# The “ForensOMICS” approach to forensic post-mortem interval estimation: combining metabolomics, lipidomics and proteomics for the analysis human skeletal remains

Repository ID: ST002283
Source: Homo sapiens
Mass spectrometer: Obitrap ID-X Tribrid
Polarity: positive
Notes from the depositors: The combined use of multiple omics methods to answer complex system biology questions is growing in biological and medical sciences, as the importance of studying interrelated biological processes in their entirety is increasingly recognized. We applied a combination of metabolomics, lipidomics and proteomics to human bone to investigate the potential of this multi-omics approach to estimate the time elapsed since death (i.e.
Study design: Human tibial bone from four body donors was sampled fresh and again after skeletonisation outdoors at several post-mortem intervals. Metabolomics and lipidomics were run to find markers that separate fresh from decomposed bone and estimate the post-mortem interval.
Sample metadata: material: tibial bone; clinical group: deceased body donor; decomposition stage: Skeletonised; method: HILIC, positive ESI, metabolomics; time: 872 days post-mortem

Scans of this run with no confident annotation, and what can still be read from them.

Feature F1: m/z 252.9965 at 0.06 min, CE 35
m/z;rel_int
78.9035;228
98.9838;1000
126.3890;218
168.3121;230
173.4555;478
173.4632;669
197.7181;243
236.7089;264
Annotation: Ion formula probably C6H14Cl2O4P+. The selected precursor is its M+2 isotope peak.

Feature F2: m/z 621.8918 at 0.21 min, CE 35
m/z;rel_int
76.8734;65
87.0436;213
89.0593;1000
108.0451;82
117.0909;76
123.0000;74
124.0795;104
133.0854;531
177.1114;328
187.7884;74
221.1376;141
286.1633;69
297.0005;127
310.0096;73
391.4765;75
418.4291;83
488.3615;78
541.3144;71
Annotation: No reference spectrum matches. No confident formula. The spectrum may be mixed.

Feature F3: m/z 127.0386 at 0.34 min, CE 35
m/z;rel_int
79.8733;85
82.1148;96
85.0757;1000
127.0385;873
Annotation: Ion formula probably C6H7O3+. The spectrum may be mixed.

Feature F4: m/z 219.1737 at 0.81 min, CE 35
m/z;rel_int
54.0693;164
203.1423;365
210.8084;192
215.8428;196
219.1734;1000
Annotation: Ion formula probably C15H23O+.

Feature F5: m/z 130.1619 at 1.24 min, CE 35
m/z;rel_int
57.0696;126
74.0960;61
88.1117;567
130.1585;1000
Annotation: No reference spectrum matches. No confident formula. The spectrum may be mixed.

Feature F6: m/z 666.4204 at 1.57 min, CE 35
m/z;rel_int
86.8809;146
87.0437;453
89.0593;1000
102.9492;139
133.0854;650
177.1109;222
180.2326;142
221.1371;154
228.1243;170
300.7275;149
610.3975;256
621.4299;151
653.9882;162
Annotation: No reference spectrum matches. No confident formula. The spectrum may be mixed.

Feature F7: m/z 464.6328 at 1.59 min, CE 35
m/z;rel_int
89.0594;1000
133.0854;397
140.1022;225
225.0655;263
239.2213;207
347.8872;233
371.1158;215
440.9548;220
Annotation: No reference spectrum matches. No confident formula. The spectrum may be mixed.

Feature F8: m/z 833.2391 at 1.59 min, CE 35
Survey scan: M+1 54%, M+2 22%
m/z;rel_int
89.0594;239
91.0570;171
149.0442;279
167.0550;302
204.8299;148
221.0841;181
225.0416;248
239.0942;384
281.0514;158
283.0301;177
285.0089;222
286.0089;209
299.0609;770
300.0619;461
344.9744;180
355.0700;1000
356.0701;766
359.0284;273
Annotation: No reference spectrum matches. No confident formula.

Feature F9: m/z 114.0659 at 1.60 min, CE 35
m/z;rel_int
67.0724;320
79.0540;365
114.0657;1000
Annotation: Ion formula probably C4H8N3O+. This scan alone may not settle the call.

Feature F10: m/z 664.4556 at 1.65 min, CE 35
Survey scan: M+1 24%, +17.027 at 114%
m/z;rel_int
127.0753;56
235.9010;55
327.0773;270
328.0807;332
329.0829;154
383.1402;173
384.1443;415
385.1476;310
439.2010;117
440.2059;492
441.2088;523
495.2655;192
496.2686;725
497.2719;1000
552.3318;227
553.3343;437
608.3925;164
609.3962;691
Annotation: Ion formula probably C42H64O4P+. The selected precursor is its M+1 isotope peak.

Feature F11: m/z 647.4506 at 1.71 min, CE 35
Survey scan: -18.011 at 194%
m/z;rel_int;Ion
83.0853;27;C6H11+
95.0849;24;C7H11+
121.1005;31;C9H13+
147.1160;36;C11H15+
209.1159;22;C12H17O3+
211.0940;23;C9H16NaO4+
221.1140;22;C11H18NaO3+
247.1289;29;C13H20NaO3+
251.1250;28;C12H20NaO4+
281.1350;30;C13H22NaO5+
335.2179;161;C18H32NaO4+
338.3402;41;
441.2945;22;C26H42NaO4+
487.3338;23;
519.3233;25;
559.3577;42;C31H52NaO7+ (loss of C5H12O)
629.4371;32;C36H62NaO7+ (loss of H2O)
647.4487;1000;C36H64NaO8+ (precursor)
Annotation: Ion formula probably C36H64NaO8+. This ion alone may not settle the call. Estimated probability 0.73.

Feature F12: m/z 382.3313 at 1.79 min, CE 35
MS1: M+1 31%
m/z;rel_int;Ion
100.0753;1000;C5H10NO+
101.0593;50;C5H9O2+
118.0857;92;C5H12NO2+
382.3314;41;C23H44NO3+ (precursor)
Annotation: Tentatively the lipid FA 18:1 amide of valine (C23H43NO3, [M+H]+). Estimated probability 0.56.

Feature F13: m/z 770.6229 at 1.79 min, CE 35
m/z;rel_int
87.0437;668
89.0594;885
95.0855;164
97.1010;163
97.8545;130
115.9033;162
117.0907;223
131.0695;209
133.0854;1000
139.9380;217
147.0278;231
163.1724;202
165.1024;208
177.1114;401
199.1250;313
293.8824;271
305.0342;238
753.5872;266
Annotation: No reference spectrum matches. No confident formula.

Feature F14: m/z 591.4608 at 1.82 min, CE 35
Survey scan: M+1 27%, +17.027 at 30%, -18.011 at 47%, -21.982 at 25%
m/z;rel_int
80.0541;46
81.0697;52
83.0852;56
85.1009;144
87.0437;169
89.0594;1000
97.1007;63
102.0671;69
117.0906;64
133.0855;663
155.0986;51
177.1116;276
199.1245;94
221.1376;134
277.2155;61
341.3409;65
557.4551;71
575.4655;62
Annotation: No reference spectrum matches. No confident formula.

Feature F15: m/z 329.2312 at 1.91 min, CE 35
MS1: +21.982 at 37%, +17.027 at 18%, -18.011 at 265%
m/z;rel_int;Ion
67.0539;494;C5H7+
69.0696;315;C5H9+
79.0539;257;C6H7+
81.0695;468;C6H9+
83.0852;285;C6H11+
91.0539;242;C7H7+
93.0695;339;C7H9+
95.0851;628;C7H11+
98.9838;1000;
107.0851;302;C8H11+
109.1008;211;C8H13+
119.0851;255;C9H11+
121.1007;322;C9H13+
131.0850;214;C10H11+ (loss of C8H22O5)
133.1008;202;C10H13+ (loss of C8H20O5)
151.1113;195;C10H15O+ (loss of C8H18O4)
275.1999;507;C18H27O2+ (loss of 3 H2O)
293.2104;552;C18H29O3+ (loss of 2 H2O)
Annotation: Composition C18H33O5+; not identified further. Estimated probability 1.00.

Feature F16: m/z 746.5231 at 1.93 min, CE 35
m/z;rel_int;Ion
85.1007;103;C6H13+
87.0437;202;C4H7O2+
89.0592;1000;C4H9O2+
131.0697;153;C6H11O3+
133.0853;968;C6H13O3+
177.1114;463;C8H17O4+
221.1381;158;C10H21O5+
227.1995;177;C14H27O2+
271.2630;181;C17H35O2+
315.2877;135;C19H39O3+
317.6558;95;
361.2143;97;C25H29O2+
402.4709;99;
417.7715;115;
499.7670;116;
547.3294;114;C24H51O13+ (loss of C12H25NO)
640.9268;107;
729.5364;542;
Annotation: Ion formula probably C36H76NO14+. This scan alone may not settle the call. Estimated probability 0.65.
Chance of each structure for C36H72O14 [M+NH4]+: 44% CCCCCCCCCCCC(=O)OCCOCCOCCOCCOCCOCCOCCOCCOCCOCCOCCOCCO; 56% not listed

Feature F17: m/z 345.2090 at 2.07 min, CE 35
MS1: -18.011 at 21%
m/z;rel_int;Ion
67.0539;604;C5H7+
71.0852;524;C5H11+
79.0538;496;C6H7+
81.0695;607;C6H9+
83.0851;325;C6H11+
91.0538;392;C7H7+
93.0695;663;C7H9+
95.0851;712;C7H11+
97.0103;356;C5H5S+
97.1007;295;C7H13+
105.0695;365;C8H9+
107.0852;337;C8H11+
109.1007;359;C8H13+
121.1008;312;C9H13+
291.1946;664;C18H27O3+ (loss of H6OS)
309.1874;464;C18H29O2S+ (loss of 2 H2O)
327.1986;1000;C18H31O3S+ (loss of H2O)
345.2114;331;C18H33O4S+ (precursor)
Annotation: Ion formula probably C18H33O4S+. This ion alone may not settle the call. Estimated probability 0.74.

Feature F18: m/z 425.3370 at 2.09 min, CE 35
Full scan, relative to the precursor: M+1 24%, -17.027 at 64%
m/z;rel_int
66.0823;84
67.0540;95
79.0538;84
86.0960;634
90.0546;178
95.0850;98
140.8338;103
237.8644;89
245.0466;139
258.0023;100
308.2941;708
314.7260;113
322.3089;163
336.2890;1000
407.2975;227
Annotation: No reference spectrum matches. Ranked ion formulas (unconfirmed): C24H45N2O4+ (score 0.69, explains 64%). Top candidate: [M+H]+ of C24H44N2O4. Under C24H45N2O4+: peaks explained: 336.2890 C21H38NO2+, 322.3089 C21H40NO+, 308.2941 C20H38NO+, 95.0850 C7H11+, 90.0546 C3H8NO2+, 86.0960 C5H12N+, 79.0538 C6H7+, 67.0540 C5H7+.

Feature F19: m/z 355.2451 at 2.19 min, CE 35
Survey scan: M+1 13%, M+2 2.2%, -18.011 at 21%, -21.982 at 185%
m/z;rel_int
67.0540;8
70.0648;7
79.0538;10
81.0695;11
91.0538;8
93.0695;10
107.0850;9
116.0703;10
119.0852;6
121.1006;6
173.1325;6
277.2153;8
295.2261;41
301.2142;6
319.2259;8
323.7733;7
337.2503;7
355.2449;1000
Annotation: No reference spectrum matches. No confident formula. Mass differences fit 3 H2O to 301.2142.

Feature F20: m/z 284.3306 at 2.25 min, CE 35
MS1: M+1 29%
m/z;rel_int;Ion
57.0695;38;C4H9+
60.0804;125;C3H10N+
70.0647;16;
71.0852;16;C5H11+
79.0538;10;
89.0590;11;
95.0853;11;
96.0803;12;
105.0874;10;
131.8825;11;
160.9126;9;
224.2000;57;
242.0092;9;
248.1638;25;
266.1741;67;
284.3303;1000;C19H42N+ (precursor)
Annotation: [M]+ of C19H42N; probably cetrimonium, CCCCCCCCCCCCCCCC[N+](C)(C)C or a near isomer. Likely class: Organonitrogen compounds. Estimated probability 0.71.
Chance of each structure for C19H42N [M]+: 71% cetrimonium, CCCCCCCCCCCCCCCC[N+](C)(C)C; 6% trimethyl(4,8,12-trimethyltridecyl)azanium, CC(C)CCCC(C)CCCC(C)CCC[N+](C)(C)C; 23% not listed

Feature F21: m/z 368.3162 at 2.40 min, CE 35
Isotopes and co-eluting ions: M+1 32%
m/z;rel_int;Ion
72.0805;34;C4H10N+
95.0851;42;C7H11+
98.0595;267;C5H8NO+
100.1115;373;C6H14N+
101.0591;37;C5H9O2+
114.1271;75;C7H16N+
128.1428;76;C8H18N+
140.1064;102;C8H14NO+
142.1583;36;C9H20N+
154.1219;72;C9H16NO+
158.1168;89;C8H16NO2+
172.1327;71;C9H18NO2+ (loss of C13H24O)
235.1684;79;
240.1953;58;C14H26NO2+ (loss of C8H16O)
253.1788;142;C15H25O3+ (loss of C7H17N)
254.2105;64;C15H28NO2+ (loss of C7H14O)
350.2318;41;
368.3155;1000;C22H42NO3+ (precursor)
Annotation: Ion formula probably C22H42NO3+. Estimated probability 0.51.

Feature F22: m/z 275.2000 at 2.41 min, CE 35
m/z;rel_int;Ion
67.0539;208;C5H7+
79.0539;289;C6H7+ (loss of C12H20O2)
81.0695;454;C6H9+ (loss of C12H18O2)
91.0538;223;C7H7+ (loss of C11H20O2)
93.0695;312;C7H9+ (loss of C11H18O2)
95.0851;436;C7H11+ (loss of C11H16O2)
105.0694;439;C8H9+ (loss of C10H18O2)
107.0850;204;C8H11+ (loss of C10H16O2)
119.0851;354;C9H11+ (loss of C9H16O2)
121.1007;219;C9H13+ (loss of C9H14O2)
133.1008;312;C10H13+ (loss of C8H14O2)
135.1163;211;C10H15+ (loss of C8H12O2)
161.1319;494;C12H17+ (loss of C6H10O2)
197.1722;214;
221.1531;211;C14H21O2+ (loss of C4H6)
229.1328;499;
257.1278;1000;
275.2001;361;C18H27O2+ (precursor)
Annotation: Composition C18H27O2+; not identified further. Estimated probability 1.00. The spectrum may be mixed.

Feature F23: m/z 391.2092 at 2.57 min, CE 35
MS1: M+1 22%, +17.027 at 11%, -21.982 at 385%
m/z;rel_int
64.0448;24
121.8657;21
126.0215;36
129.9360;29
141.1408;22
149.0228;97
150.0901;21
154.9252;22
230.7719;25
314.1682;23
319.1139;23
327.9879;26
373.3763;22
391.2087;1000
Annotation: Ion formula probably C20H32NaO6+. This ion alone may not settle the call.

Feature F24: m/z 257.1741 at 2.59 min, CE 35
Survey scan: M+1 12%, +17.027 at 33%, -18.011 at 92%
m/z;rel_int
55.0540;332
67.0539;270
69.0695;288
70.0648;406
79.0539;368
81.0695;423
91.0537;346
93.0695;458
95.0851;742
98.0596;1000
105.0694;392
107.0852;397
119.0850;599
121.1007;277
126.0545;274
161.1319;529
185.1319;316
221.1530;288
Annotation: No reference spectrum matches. No confident formula. Mass differences fit 2 H2O to 221.1530.

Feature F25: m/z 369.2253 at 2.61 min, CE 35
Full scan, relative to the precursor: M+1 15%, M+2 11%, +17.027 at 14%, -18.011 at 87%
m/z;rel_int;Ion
67.0539;41;C5H7+
69.0695;54;C5H9+
71.0851;41;C5H11+
79.0539;38;C6H7+
81.0695;84;C6H9+
93.0694;65;C7H9+
95.0849;74;C7H11+
100.1115;90;
105.0692;58;C8H9+
109.0642;49;C7H9O+
109.1008;43;C8H13+
179.1422;74;C12H19O+ (loss of C8H14O5)
205.1579;39;C14H21O+ (loss of C6H12O5)
223.0856;57;
307.2733;42;
315.1941;42;C20H27O3+ (loss of 3 H2O)
324.3248;133;
369.2244;1000;C20H33O6+ (precursor)
Annotation: Ion formula probably C20H33O6+. This ion alone may not settle the call. Estimated probability 0.57.
